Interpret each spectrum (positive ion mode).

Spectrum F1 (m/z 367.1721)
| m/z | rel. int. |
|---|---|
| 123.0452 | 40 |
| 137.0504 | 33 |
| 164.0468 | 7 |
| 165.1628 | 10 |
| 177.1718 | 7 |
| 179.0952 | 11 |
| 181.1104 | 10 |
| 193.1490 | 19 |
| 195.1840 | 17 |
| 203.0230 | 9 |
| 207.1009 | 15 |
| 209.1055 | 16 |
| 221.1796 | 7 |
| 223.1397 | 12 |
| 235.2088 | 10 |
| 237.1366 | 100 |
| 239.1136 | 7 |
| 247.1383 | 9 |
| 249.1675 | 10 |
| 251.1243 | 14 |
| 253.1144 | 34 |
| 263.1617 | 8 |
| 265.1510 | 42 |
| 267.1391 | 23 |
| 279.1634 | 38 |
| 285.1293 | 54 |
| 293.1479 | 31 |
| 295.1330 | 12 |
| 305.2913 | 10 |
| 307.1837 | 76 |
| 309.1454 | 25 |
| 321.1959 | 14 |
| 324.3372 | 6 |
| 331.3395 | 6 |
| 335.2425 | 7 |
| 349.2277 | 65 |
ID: Best ion formula, uncertain: C17H28NaO7+. This scan alone may not settle the call. Much of the strong signal is not assigned to this ion. It comes off at 2.7 min.

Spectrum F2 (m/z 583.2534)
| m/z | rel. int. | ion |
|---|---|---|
| 295.1589 | 8 |  |
| 296.1396 | 12 | C17H18N3O2+ |
| 297.1441 | 100 | C14H21N2O5+ |
| 299.1575 | 10 |  |
| 523.3173 | 3 |  |
| 538.3533 | 8 |  |
| 539.3826 | 9 |  |
| 565.3862 | 13 |  |
| 566.3045 | 12 |  |
ID: Best ion formula, uncertain: C33H35N4O6+. This scan alone may not settle the call. It comes off at 2.5 min.

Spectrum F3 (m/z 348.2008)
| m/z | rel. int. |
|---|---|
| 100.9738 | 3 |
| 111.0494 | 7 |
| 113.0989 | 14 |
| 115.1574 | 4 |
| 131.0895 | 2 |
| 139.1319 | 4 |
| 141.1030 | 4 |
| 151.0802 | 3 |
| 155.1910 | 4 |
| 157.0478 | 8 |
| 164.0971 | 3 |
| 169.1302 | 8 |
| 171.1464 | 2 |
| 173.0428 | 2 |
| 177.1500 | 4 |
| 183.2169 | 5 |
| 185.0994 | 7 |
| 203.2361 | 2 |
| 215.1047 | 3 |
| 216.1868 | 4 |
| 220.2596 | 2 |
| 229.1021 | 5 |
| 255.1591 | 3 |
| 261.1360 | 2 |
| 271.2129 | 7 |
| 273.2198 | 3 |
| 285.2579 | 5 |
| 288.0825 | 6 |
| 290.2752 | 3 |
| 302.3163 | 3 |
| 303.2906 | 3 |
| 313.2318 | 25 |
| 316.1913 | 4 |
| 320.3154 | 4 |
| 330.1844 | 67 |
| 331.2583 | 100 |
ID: Best ion formula, uncertain: C16H30NO7+. This scan alone may not settle the call. Much of the strong signal is not assigned to this ion. It comes off at 3.3 min.

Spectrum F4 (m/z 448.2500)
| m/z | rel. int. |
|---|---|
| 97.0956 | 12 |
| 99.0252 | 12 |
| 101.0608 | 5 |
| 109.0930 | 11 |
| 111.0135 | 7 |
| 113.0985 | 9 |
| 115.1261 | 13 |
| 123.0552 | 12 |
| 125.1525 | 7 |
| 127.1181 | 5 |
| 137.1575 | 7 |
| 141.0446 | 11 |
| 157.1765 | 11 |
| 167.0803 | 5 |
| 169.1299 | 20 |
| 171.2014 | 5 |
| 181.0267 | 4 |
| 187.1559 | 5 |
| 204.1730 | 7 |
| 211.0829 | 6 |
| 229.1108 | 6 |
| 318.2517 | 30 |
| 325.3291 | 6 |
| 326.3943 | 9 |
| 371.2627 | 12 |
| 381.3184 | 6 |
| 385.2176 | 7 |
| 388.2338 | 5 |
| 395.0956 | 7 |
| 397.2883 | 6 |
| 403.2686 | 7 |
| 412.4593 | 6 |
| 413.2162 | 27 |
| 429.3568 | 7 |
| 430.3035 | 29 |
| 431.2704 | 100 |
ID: Low-mass fragments fit 141.0446 C9H5N2+, 123.0552 C6H7N2O+. It comes off at 3.0 min.

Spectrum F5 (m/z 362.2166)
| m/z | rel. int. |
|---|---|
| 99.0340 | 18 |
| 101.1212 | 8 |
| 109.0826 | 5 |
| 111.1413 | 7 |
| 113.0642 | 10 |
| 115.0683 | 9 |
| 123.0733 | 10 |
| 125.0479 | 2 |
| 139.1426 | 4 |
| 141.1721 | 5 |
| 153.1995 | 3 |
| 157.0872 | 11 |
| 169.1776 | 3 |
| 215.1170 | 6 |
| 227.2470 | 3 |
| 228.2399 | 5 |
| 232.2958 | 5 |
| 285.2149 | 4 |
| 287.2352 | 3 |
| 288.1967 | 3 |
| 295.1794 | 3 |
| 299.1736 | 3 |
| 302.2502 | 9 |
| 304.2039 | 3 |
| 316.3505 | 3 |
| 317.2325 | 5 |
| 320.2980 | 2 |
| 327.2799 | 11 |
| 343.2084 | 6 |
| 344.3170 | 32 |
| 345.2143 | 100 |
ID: The ion is C17H32NO7+. This scan alone may not settle the call. It comes off at 3.0 min.

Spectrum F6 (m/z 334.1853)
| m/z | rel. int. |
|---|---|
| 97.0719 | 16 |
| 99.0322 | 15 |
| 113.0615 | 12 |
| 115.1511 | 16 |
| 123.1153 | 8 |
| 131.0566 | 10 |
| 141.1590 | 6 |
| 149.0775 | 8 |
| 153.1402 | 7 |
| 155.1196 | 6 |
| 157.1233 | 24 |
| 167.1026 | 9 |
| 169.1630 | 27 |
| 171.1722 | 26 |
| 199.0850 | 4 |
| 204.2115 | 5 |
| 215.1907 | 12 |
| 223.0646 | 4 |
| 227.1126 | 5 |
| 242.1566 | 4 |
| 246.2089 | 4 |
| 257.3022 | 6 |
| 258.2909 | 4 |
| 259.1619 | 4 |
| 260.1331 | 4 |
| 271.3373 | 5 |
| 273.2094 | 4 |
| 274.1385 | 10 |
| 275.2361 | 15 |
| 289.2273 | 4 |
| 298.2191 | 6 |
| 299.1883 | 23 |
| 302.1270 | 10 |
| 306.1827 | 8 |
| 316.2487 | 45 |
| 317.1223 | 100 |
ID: The ion is C15H28NO7+. This scan alone may not settle the call. It comes off at 2.8 min.

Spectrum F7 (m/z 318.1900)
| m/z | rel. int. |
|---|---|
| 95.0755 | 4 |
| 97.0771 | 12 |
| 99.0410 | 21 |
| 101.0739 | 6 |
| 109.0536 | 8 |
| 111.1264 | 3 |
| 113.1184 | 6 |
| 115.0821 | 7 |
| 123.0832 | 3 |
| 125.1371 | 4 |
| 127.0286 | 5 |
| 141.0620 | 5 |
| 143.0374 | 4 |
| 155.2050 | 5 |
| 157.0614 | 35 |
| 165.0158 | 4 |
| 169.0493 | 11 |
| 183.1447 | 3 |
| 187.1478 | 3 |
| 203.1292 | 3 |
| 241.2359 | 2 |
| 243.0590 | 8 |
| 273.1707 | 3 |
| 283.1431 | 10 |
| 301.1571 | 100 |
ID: The ion is C15H28NO6+. This scan alone may not settle the call. Much of the strong signal is not assigned to this ion. It comes off at 2.9 min.

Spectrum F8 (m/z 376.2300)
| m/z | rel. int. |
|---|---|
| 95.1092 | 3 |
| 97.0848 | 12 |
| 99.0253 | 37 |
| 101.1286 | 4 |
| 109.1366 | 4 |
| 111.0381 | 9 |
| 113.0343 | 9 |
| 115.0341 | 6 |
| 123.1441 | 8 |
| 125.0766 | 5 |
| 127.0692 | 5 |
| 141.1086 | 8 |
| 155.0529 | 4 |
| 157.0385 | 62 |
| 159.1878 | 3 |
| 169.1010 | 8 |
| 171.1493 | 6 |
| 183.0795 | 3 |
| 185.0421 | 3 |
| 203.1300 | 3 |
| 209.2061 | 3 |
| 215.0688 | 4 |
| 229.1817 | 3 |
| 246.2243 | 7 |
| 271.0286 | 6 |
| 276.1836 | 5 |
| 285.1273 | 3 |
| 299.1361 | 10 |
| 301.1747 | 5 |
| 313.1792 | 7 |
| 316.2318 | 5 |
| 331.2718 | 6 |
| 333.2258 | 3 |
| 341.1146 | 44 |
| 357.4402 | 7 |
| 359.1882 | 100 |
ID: Low-mass fragments fit 171.1493 C9H19N2O+, 169.1010 C13H13+, 113.0343 C4H5N2O2+. It comes off at 2.9 min.

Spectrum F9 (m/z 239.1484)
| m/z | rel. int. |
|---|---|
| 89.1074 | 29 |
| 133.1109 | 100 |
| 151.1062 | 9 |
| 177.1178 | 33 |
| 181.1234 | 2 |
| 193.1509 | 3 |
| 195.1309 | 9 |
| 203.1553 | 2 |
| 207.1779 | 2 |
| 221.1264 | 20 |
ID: The ion is C10H23O6+. This scan alone may not settle the call. Much of the strong signal is not assigned to this ion. It comes off at 2.5 min.

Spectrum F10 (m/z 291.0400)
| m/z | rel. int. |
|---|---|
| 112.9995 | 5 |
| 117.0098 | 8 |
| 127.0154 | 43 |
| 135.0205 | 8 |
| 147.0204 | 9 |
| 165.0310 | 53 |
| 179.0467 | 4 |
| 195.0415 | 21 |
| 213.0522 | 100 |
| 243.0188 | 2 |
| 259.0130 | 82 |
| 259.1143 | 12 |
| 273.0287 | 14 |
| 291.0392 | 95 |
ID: Likely metal adduct ion. It comes off at 2.5 min.

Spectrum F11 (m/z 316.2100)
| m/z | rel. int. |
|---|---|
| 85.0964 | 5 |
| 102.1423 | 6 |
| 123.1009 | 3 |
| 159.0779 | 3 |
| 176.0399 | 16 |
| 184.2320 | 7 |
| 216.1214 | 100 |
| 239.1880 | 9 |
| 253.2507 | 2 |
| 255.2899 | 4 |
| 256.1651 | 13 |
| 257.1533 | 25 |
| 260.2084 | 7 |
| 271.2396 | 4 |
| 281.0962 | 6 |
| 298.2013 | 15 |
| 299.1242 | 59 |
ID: Best ion formula, uncertain: C16H30NO5+. This scan alone may not settle the call. It comes off at 3.2 min.

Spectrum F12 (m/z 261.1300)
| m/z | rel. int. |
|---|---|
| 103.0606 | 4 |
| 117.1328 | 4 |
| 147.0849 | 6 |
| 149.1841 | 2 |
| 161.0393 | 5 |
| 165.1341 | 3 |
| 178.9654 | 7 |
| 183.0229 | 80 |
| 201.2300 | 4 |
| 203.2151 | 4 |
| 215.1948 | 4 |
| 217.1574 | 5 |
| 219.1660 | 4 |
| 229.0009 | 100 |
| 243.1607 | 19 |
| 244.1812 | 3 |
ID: The ion is C10H22NaO6+. This ion alone may not settle the call. Much of the strong signal is not assigned to this ion. It comes off at 2.7 min.

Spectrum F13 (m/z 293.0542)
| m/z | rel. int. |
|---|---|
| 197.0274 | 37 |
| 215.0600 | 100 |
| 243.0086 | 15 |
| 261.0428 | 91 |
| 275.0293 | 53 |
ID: Likely inorganic or metal-containing ion. This scan alone may not settle the call. It comes off at 2.4 min.

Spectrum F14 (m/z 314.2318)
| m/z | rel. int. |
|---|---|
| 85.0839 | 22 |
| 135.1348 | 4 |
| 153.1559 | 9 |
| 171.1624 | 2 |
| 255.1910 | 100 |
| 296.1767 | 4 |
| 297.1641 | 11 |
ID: Best ion formula, uncertain: C17H32NO4+. This scan alone may not settle the call. Much of the strong signal is not assigned to this ion. It comes off at 3.2 min.

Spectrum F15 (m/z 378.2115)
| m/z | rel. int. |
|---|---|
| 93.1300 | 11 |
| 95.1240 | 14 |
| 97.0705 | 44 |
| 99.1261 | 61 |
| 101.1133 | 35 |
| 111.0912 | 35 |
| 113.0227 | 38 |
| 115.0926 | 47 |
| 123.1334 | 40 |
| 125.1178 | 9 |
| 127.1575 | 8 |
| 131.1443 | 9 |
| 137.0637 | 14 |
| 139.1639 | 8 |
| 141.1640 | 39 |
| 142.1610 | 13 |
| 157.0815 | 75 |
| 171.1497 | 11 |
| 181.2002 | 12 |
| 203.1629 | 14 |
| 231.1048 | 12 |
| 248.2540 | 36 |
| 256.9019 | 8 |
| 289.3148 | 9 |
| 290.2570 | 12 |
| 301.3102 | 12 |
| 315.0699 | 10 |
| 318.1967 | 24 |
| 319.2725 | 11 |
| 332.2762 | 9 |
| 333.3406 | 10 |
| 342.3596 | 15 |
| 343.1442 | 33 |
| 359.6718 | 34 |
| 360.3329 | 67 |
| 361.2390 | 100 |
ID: Best ion formula, uncertain: C17H32NO8+. This scan alone may not settle the call. Much of the strong signal is not assigned to this ion. It comes off at 3.2 min.

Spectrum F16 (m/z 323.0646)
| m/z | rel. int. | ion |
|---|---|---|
| 97.0046 | 22 | CH6O3P+ |
| 101.0595 | 4 | C5H9O2+ |
| 117.0097 | 3 |  |
| 127.0153 | 100 | C2H8O4P+ |
| 147.0204 | 3 |  |
| 149.0360 | 7 | C5H10O3P+ |
| 165.0311 | 3 |  |
| 167.0467 | 8 | C5H12O4P+ |
| 179.0465 | 8 | C6H12O4P+ |
| 196.0449 | 2 |  |
| 197.0572 | 42 | C6H14O5P+ |
| 227.0677 | 34 | C7H16O6P+ |
| 245.0781 | 25 |  |
| 273.0285 | 10 | C7H15O7P2+ |
ID: Best ion formula, uncertain: C8H21O9P2+. It comes off at 2.5 min.

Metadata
Source: Homo sapiens
Acquired on: LTQ Velos ETD
Sample metadata: material: blood plasma; clinical group: reference population, no known metabolic disease; method: LC-MS/MS lipidomics positive mode
Project: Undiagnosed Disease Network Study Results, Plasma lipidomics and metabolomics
